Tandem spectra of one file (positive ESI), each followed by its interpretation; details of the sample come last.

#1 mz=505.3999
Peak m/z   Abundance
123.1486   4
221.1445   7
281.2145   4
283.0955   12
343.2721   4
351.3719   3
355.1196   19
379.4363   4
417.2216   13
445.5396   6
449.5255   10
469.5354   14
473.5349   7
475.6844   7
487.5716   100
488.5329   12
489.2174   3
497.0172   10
Ion formula probably C30H53N2O4+. This scan alone may not settle the call. Some main peaks are unassigned, so the spectrum may be mixed. Eluted at 54.2 min.

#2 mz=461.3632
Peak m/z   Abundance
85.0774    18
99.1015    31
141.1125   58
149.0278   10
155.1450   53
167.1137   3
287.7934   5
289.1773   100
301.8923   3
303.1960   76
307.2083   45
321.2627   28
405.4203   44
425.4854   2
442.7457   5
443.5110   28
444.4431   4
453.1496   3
Ion formula probably C29H49O4+. Eluted at 54.3 min.

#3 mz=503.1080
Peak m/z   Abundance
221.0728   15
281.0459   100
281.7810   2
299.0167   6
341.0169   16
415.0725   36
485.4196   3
Likely siloxane background ion. This scan alone may not settle the call. Estimated probability 0.93. Eluted at 54.9 min.

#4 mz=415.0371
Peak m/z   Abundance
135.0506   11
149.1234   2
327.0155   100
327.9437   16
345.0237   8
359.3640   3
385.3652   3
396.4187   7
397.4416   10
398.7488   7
Likely inorganic or metal-containing ion. This scan alone may not settle the call. Estimated probability 0.77. Eluted at 54.9 min.

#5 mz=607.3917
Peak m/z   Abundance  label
383.1411   2
439.2039   22         C26H32O4P+ loss of C12H24
495.2658   100        C30H40O4P+ loss of C8H16
551.3291   27         C34H48O4P+ loss of C4H8
607.3918   2          C38H56O4P+ (precursor)
Likely formula C38H55O4P ([M+H]+, ion C38H56O4P+). Class: Organic phosphoric acids and derivatives. Estimated probability 0.88. Eluted at 54.9 min.
Structure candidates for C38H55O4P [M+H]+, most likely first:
  CC(C)(C)c1ccc(OP(=O)(Oc2ccc(C(C)(C)C)cc2C(C)(C)C)Oc2ccc(C(C)(C)C)cc2C(C)(C)C)cc1 (in silico): 0.16
  (2-tert-butylphenyl) bis(2,4-ditert-butylphenyl) phosphate, CC(C)(C)c1ccc(OP(=O)(Oc2ccccc2C(C)(C)C)Oc2ccc(C(C)(C)C)cc2C(C)(C)C)c(C(C)(C)C)c1: 0.04
  none of these: 0.80

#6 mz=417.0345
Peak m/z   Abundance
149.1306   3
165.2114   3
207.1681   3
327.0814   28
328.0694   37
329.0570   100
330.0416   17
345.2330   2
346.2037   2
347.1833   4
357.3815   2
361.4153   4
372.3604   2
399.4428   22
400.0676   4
Likely inorganic or metal-containing ion. This scan alone may not settle the call. Estimated probability 0.78. Eluted at 55.0 min.

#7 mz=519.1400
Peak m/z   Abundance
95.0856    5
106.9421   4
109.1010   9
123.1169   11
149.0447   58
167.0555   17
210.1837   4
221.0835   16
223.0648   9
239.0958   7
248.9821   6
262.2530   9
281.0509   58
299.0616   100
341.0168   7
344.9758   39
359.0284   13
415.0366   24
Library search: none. No confident formula. Low-mass fragments fit 123.1169 C9H15+, 109.1010 C8H13+, 95.0856 C7H11+. Eluted at 55.0 min.

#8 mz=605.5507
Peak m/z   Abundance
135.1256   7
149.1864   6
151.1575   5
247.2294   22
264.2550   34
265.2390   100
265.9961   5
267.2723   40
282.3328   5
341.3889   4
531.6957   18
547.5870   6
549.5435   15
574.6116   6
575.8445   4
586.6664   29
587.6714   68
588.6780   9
Composition C39H73O4+; not identified further. This scan alone may not settle the call. Eluted at 55.1 min.

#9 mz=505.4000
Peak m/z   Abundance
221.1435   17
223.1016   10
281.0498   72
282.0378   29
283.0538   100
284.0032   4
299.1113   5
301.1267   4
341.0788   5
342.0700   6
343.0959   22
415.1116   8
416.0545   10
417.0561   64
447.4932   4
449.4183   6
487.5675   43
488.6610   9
Likely siloxane background ion. This scan alone may not settle the call. Estimated probability 0.93. Eluted at 55.3 min.

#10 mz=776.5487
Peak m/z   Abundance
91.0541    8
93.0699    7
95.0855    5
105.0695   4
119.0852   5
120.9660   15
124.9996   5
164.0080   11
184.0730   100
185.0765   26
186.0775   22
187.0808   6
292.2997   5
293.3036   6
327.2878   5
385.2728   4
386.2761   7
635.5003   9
Ion formula probably C45H77NO7P+. The selected precursor is its M+2 isotope peak. Estimated probability 0.59. Eluted at 55.3 min.

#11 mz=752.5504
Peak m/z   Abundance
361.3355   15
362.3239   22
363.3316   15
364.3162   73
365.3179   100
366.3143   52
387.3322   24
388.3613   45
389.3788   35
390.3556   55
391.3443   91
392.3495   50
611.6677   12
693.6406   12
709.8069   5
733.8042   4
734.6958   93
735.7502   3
Ion formula probably C43H77NO7P+. The selected precursor is its M+2 isotope peak. Estimated probability 0.74. Eluted at 55.8 min.

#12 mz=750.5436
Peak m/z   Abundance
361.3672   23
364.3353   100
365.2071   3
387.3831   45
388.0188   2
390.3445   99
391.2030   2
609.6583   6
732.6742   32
Composition C43H77NO7P+; not identified further. This scan alone may not settle the call. Eluted at 55.9 min.

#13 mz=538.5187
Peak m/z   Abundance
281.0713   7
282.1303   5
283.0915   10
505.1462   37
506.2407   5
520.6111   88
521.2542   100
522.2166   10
Ion formula probably C34H68NO3+. This scan alone may not settle the call. Some main peaks are unassigned, so the spectrum may be mixed. Eluted at 55.9 min.

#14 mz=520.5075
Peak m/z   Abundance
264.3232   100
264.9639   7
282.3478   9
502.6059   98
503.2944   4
Composition C34H66NO2+; not identified further. This scan alone may not settle the call. Some main peaks are unassigned, so the spectrum may be mixed. Eluted at 56.0 min.

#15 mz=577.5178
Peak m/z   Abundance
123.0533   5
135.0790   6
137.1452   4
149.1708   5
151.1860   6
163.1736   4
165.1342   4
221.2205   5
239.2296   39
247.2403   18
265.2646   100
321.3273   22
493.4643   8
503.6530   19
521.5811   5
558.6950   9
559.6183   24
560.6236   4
Composition C37H69O4+; not identified further. This scan alone may not settle the call. Eluted at 56.0 min.

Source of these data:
Organism: Homo sapiens
Acquired on: LTQ Orbitrap Velos
Method: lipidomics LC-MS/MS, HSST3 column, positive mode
Treatment: mock infection (control)
Material: primary lung fibroblasts
Time: 12 h
Dataset: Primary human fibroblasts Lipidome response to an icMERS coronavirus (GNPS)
